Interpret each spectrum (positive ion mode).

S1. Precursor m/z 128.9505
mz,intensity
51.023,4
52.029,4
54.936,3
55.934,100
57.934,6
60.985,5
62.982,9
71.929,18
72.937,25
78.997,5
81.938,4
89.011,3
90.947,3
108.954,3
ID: Likely inorganic or metal-containing ion. Retention time: 264 s.

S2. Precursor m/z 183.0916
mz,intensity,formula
63.023,8,C5H3+
65.038,11,C5H5+
89.039,25,C7H5+ (C5H6N2 lost)
102.044,4,
113.038,7,C9H5+ (C3H6N2 lost)
114.046,12,C9H6+•
115.054,100,C9H7+ (C3H4N2 lost)
116.056,20,
140.049,13,C10H6N+ (C2H5N lost)
141.057,9,
154.065,7,C11H8N+ (CH3N lost)
166.053,4,
168.068,7,
181.076,6,
ID: Likely Harman, Cc1nccc2c1[nH]c1ccccc12 (C12H10N2, [M+H]+). Class: Harmala alkaloids. Retention time: 255 s.
Chance of each structure for C12H10N2 [M+H]+: Harman, Cc1nccc2c1[nH]c1ccccc12 0.79 | other 0.21

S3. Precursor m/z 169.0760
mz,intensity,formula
55.934,49,
60.986,6,
63.023,9,C5H3+
65.039,15,C5H5+
71.929,6,
72.938,6,
89.038,31,C7H5+ (C4H4N2 lost)
90.042,5,
114.046,10,C9H6+•
115.054,100,C9H7+ (C2H2N2 lost)
116.056,21,
140.049,20,C10H6N+ (CH3N lost)
141.057,11,C10H7N+•
169.074,7,C11H9N2+ (precursor)
ID: Tentatively Norharman, c1ccc2c(c1)[nH]c1cnccc12 or a related isomer (C11H8N2, [M+H]+). Class: Indoles and derivatives. Retention time: 190 s.

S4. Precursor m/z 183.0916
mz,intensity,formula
56.943,4,
63.023,6,C5H3+
65.039,12,C5H5+
89.038,25,C7H5+ (C5H6N2 lost)
114.046,7,
115.054,100,C9H7+ (C3H4N2 lost)
116.056,10,
127.053,5,C10H7+ (C2H4N2 lost)
128.061,7,
140.049,12,C10H6N+ (C2H5N lost)
141.057,10,
154.065,6,C11H8N+ (CH3N lost)
168.068,5,
181.076,4,
ID: Likely Harman, Cc1nccc2c1[nH]c1ccccc12 (C12H10N2, [M+H]+). Class: Harmala alkaloids. Retention time: 239 s.
Chance of each structure for C12H10N2 [M+H]+: Harman, Cc1nccc2c1[nH]c1ccccc12 0.79 | other 0.21

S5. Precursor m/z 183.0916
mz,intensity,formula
63.022,3,
65.038,10,C5H5+
89.039,20,C7H5+ (C5H6N2 lost)
114.046,8,
115.054,100,C9H7+ (C3H4N2 lost)
116.057,13,
127.054,5,C10H7+ (C2H4N2 lost)
128.050,3,
128.061,4,
140.049,8,C10H6N+ (C2H5N lost)
141.058,8,
154.065,6,C11H8N+ (CH3N lost)
168.067,5,
181.077,3,
ID: Likely Harman, Cc1nccc2c1[nH]c1ccccc12 (C12H10N2, [M+H]+). Class: Harmala alkaloids. Retention time: 230 s.
Chance of each structure for C12H10N2 [M+H]+: Harman, Cc1nccc2c1[nH]c1ccccc12 0.81 | other 0.19

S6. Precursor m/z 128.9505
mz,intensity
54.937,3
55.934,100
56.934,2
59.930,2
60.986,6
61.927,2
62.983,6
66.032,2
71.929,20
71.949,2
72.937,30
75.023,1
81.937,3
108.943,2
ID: Likely inorganic or metal-containing ion. Retention time: 196 s.

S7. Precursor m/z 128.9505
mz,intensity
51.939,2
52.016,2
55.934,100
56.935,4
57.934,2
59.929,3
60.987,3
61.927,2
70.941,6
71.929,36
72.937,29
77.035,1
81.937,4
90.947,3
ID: Likely inorganic or metal-containing ion. Retention time: 184 s.

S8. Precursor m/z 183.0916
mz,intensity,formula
56.942,9,
60.987,5,
65.038,12,C5H5+
77.039,7,C6H5+ phenyl
89.038,27,C7H5+ (C5H6N2 lost)
114.045,11,C9H6+•
115.054,100,C9H7+ (C3H4N2 lost)
116.056,18,
128.060,7,
140.048,12,C10H6N+ (C2H5N lost)
141.055,9,
154.064,10,C11H8N+ (CH3N lost)
168.065,6,
181.075,5,
ID: Likely Harman, Cc1nccc2c1[nH]c1ccccc12 (C12H10N2, [M+H]+). Class: Harmala alkaloids. Retention time: 260 s.
Chance of each structure for C12H10N2 [M+H]+: Harman, Cc1nccc2c1[nH]c1ccccc12 0.79 | other 0.21

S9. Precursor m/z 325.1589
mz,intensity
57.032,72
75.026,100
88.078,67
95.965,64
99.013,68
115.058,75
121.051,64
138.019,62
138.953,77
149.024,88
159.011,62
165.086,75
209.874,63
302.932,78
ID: By mass alone: 121.051 C5H5N4+. Formula: undetermined. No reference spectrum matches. Retention time: 223 s.

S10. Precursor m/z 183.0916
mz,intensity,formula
56.966,3,
63.023,4,
65.039,6,C5H5+
89.039,15,C7H5+ (C5H6N2 lost)
114.046,7,
115.055,100,C9H7+ (C3H4N2 lost)
116.057,15,
128.049,4,
128.060,3,
140.049,11,C10H6N+ (C2H5N lost)
141.056,9,
154.065,7,C11H8N+ (CH3N lost)
168.067,3,
181.076,3,
ID: Likely Harman, Cc1nccc2c1[nH]c1ccccc12 (C12H10N2, [M+H]+). Class: Harmala alkaloids. Retention time: 257 s.
Chance of each structure for C12H10N2 [M+H]+: Harman, Cc1nccc2c1[nH]c1ccccc12 0.80 | other 0.20

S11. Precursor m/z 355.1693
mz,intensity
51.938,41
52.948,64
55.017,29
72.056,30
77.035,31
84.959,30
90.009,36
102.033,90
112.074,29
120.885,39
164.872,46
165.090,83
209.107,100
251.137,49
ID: By mass alone: 102.033 C7H4N+, 55.017 C3H3O+. Formula: undetermined. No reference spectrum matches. Retention time: 254 s.

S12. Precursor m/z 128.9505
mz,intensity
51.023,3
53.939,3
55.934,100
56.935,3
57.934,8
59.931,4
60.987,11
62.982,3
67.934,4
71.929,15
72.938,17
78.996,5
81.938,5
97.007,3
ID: Likely inorganic or metal-containing ion. Retention time: 267 s.

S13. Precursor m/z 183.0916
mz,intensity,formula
56.943,10,
63.022,7,C5H3+
65.039,13,C5H5+
89.038,28,C7H5+ (C5H6N2 lost)
90.045,6,
113.038,6,C9H5+ (C3H6N2 lost)
114.046,10,C9H6+•
115.054,100,C9H7+ (C3H4N2 lost)
116.057,10,
127.054,4,
140.049,6,C10H6N+ (C2H5N lost)
141.057,6,
154.064,8,C11H8N+ (CH3N lost)
168.066,7,
ID: Likely Harman, Cc1nccc2c1[nH]c1ccccc12 (C12H10N2, [M+H]+). Class: Harmala alkaloids. Retention time: 266 s.
Chance of each structure for C12H10N2 [M+H]+: Harman, Cc1nccc2c1[nH]c1ccccc12 0.78 | other 0.22

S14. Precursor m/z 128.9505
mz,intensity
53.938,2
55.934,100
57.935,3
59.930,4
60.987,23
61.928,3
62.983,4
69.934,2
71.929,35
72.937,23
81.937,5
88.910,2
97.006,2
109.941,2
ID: Likely inorganic or metal-containing ion. Retention time: 193 s.

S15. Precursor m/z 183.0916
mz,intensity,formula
63.022,4,C5H3+
65.039,10,C5H5+
89.039,19,C7H5+ (C5H6N2 lost)
90.045,4,
114.046,9,
115.054,100,C9H7+ (C3H4N2 lost)
116.057,13,
127.053,5,C10H7+ (C2H4N2 lost)
128.060,2,
140.049,9,C10H6N+ (C2H5N lost)
141.057,8,
154.065,6,C11H8N+ (CH3N lost)
168.068,4,
181.075,3,
ID: Likely Harman, Cc1nccc2c1[nH]c1ccccc12 (C12H10N2, [M+H]+). Class: Harmala alkaloids. Retention time: 224 s.
Chance of each structure for C12H10N2 [M+H]+: Harman, Cc1nccc2c1[nH]c1ccccc12 0.81 | other 0.19

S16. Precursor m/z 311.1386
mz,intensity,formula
77.039,27,C6H5+
79.054,10,C6H7+
85.039,25,C3H5N2O+
91.054,89,C7H7+
92.058,8,
103.054,42,C8H7+
107.049,100,C7H7O+
108.054,7,
113.034,10,C4H5N2O2+
114.042,17,
119.049,13,C8H7O+
120.081,46,C8H10N+
130.065,8,C9H8N+
146.059,10,C9H8NO+
ID: Tentatively cyclo(L-Tyr-Phe), O=C1NC(Cc2ccc(O)cc2)C(=O)NC1Cc1ccccc1 or a related isomer (C18H18N2O3, [M+H]+). Class: Carboxylic acids and derivatives. Retention time: 246 s.
Chance of each structure for C18H18N2O3 [M+H]+: cyclo(L-Tyr-Phe), O=C1NC(Cc2ccc(O)cc2)C(=O)NC1Cc1ccccc1 0.33 | other 0.67

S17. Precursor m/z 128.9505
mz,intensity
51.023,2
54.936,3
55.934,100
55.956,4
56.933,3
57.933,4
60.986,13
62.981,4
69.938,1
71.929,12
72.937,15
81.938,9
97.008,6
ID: Likely inorganic or metal-containing ion. Retention time: 279 s.

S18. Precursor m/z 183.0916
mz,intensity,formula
56.942,4,
63.023,4,C5H3+
65.038,10,C5H5+
77.039,5,C6H5+ phenyl
89.038,23,C7H5+ (C5H6N2 lost)
113.038,4,C9H5+ (C3H6N2 lost)
114.046,11,C9H6+•
115.054,100,C9H7+ (C3H4N2 lost)
116.056,10,
127.053,4,
140.049,11,C10H6N+ (C2H5N lost)
141.057,8,
154.064,10,C11H8N+ (CH3N lost)
181.074,6,
ID: Likely Harman, Cc1nccc2c1[nH]c1ccccc12 (C12H10N2, [M+H]+). Class: Harmala alkaloids. Retention time: 241 s.
Chance of each structure for C12H10N2 [M+H]+: Harman, Cc1nccc2c1[nH]c1ccccc12 0.80 | other 0.20

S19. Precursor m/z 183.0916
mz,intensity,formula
55.934,9,
56.942,7,
56.964,6,
65.039,14,C5H5+
77.038,7,C6H5+ phenyl
89.038,24,C7H5+ (C5H6N2 lost)
115.054,100,C9H7+ (C3H4N2 lost)
116.057,12,
128.050,8,C9H6N+ (C3H5N lost)
128.061,4,
140.049,12,C10H6N+ (C2H5N lost)
141.056,7,
154.065,7,C11H8N+ (CH3N lost)
168.068,5,
ID: Likely Harman, Cc1nccc2c1[nH]c1ccccc12 (C12H10N2, [M+H]+). Class: Harmala alkaloids. Retention time: 273 s.
Chance of each structure for C12H10N2 [M+H]+: Harman, Cc1nccc2c1[nH]c1ccccc12 0.78 | other 0.22

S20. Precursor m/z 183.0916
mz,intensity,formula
56.965,11,
63.022,6,C5H3+
65.038,19,C5H5+
65.965,4,
89.039,23,C7H5+ (C5H6N2 lost)
91.053,6,C7H7+ (C5H4N2 lost)
115.054,100,C9H7+ (C3H4N2 lost)
116.057,15,
127.054,4,C10H7+ (C2H4N2 lost)
128.048,5,
128.060,5,
140.049,12,C10H6N+ (C2H5N lost)
141.057,7,
154.065,8,C11H8N+ (CH3N lost)
ID: Likely Harman, Cc1nccc2c1[nH]c1ccccc12 (C12H10N2, [M+H]+). Class: Harmala alkaloids. Retention time: 236 s.
Chance of each structure for C12H10N2 [M+H]+: Harman, Cc1nccc2c1[nH]c1ccccc12 0.79 | other 0.21

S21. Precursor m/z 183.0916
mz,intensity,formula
56.942,4,
65.039,9,C5H5+
89.038,26,C7H5+ (C5H6N2 lost)
90.044,4,
113.038,4,
114.046,7,
115.054,100,C9H7+ (C3H4N2 lost)
116.057,13,
128.051,4,
140.049,8,C10H6N+ (C2H5N lost)
141.056,6,
154.065,11,C11H8N+ (CH3N lost)
168.069,4,
181.076,4,
ID: Likely Harman, Cc1nccc2c1[nH]c1ccccc12 (C12H10N2, [M+H]+). Class: Harmala alkaloids. Retention time: 252 s.
Chance of each structure for C12H10N2 [M+H]+: Harman, Cc1nccc2c1[nH]c1ccccc12 0.80 | other 0.20

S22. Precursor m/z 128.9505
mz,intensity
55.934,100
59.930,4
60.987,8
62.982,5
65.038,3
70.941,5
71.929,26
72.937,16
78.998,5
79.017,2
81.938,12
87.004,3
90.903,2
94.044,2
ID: Likely inorganic or metal-containing ion. Retention time: 276 s.

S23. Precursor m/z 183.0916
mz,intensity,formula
63.023,6,C5H3+
65.039,12,C5H5+
77.039,3,
89.039,23,C7H5+ (C5H6N2 lost)
113.038,4,C9H5+ (C3H6N2 lost)
114.046,8,
115.054,100,C9H7+ (C3H4N2 lost)
116.057,15,
127.054,4,
140.049,12,C10H6N+ (C2H5N lost)
141.056,8,
154.065,8,C11H8N+ (CH3N lost)
168.068,5,
181.077,3,
ID: Likely Harman, Cc1nccc2c1[nH]c1ccccc12 (C12H10N2, [M+H]+). Class: Harmala alkaloids. Retention time: 220 s.
Chance of each structure for C12H10N2 [M+H]+: Harman, Cc1nccc2c1[nH]c1ccccc12 0.81 | other 0.19

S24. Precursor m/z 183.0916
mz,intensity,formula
63.023,5,C5H3+
65.039,13,C5H5+
89.039,22,C7H5+ (C5H6N2 lost)
90.045,3,
114.046,8,
115.054,100,C9H7+ (C3H4N2 lost)
116.057,13,
127.054,3,
128.061,5,
140.049,10,C10H6N+ (C2H5N lost)
141.057,7,
154.065,6,C11H8N+ (CH3N lost)
168.067,4,
181.076,3,
ID: Likely Harman, Cc1nccc2c1[nH]c1ccccc12 (C12H10N2, [M+H]+). Class: Harmala alkaloids. Retention time: 217 s.
Chance of each structure for C12H10N2 [M+H]+: Harman, Cc1nccc2c1[nH]c1ccccc12 0.81 | other 0.19

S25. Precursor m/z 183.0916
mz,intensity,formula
56.942,14,
65.038,18,C5H5+
77.038,6,C6H5+ phenyl
88.030,6,
89.039,23,C7H5+ (C5H6N2 lost)
90.044,5,
114.047,8,
115.054,100,C9H7+ (C3H4N2 lost)
116.056,16,
139.055,6,C11H7+ (CH4N2 lost)
140.049,15,C10H6N+ (C2H5N lost)
141.056,13,C10H7N+•
154.066,6,C11H8N+ (CH3N lost)
181.074,6,
ID: Likely Harman, Cc1nccc2c1[nH]c1ccccc12 (C12H10N2, [M+H]+). Class: Harmala alkaloids. Retention time: 278 s.
Chance of each structure for C12H10N2 [M+H]+: Harman, Cc1nccc2c1[nH]c1ccccc12 0.78 | other 0.22

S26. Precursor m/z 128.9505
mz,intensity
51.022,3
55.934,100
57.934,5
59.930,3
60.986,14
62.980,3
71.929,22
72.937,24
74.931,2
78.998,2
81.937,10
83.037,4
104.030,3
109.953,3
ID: Likely inorganic or metal-containing ion. Retention time: 283 s.

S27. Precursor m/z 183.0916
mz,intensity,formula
56.942,5,
63.022,7,C5H3+
65.038,9,C5H5+
77.038,5,C6H5+ phenyl
89.039,20,C7H5+ (C5H6N2 lost)
113.038,10,C9H5+ (C3H6N2 lost)
114.046,7,
115.054,100,C9H7+ (C3H4N2 lost)
116.057,14,
140.049,13,C10H6N+ (C2H5N lost)
141.056,13,C10H7N+•
154.065,5,C11H8N+ (CH3N lost)
168.069,6,
181.075,4,
ID: Likely Harman, Cc1nccc2c1[nH]c1ccccc12 (C12H10N2, [M+H]+). Class: Harmala alkaloids. Retention time: 263 s.
Chance of each structure for C12H10N2 [M+H]+: Harman, Cc1nccc2c1[nH]c1ccccc12 0.79 | other 0.21

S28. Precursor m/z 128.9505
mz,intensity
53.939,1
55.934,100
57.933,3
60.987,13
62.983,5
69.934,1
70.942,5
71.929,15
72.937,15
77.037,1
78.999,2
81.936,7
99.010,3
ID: Likely inorganic or metal-containing ion. Retention time: 270 s.

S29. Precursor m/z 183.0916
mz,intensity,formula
63.023,5,C5H3+
65.039,9,C5H5+
89.039,21,C7H5+ (C5H6N2 lost)
113.038,3,
114.046,7,
115.054,100,C9H7+ (C3H4N2 lost)
116.057,11,
127.054,3,
128.060,4,
140.049,11,C10H6N+ (C2H5N lost)
141.057,7,
154.065,7,C11H8N+ (CH3N lost)
168.068,4,
181.076,3,
ID: Likely Harman, Cc1nccc2c1[nH]c1ccccc12 (C12H10N2, [M+H]+). Class: Harmala alkaloids. Retention time: 201 s.
Chance of each structure for C12H10N2 [M+H]+: Harman, Cc1nccc2c1[nH]c1ccccc12 0.81 | other 0.19

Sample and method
Listed for the study as a whole: bacterial community associated with wheatgrass, Agropyron cristatum
Instrument: Agilent iFunnel 6550 Q-ToF LC/MS System
Study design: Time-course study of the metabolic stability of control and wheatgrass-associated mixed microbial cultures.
Sample metadata: material: mixed microbial culture
Data set: Metabolic output from Wheatgrass Mixed Microbial Culture
Keywords: stability, MMC
